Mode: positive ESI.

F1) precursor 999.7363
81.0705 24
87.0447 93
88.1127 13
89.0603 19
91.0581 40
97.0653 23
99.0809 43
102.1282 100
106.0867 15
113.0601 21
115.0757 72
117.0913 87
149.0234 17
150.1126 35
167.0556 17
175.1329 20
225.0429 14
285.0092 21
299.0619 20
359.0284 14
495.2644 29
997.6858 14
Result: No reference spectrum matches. No formula scored well. Small ions: 150.1126 C6H16NO3+, 106.0867 C4H12NO2+, 102.1282 C6H16N+, 89.0603 C4H9O2+, 88.1127 C5H14N+, 87.0447 C4H7O2+, 81.0705 C6H9+. Often a marker: 89.0603 (polyethylene glycol unit); isomers are possible. Retention time: 5356 s.

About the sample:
Sample origin: Theonella swinhoei
Acquired on: Q Exactive
Study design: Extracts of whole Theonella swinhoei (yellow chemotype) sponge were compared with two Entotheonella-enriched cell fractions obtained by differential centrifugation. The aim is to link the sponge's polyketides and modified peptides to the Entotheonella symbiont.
This injection: strain: yellow chemotype
Study: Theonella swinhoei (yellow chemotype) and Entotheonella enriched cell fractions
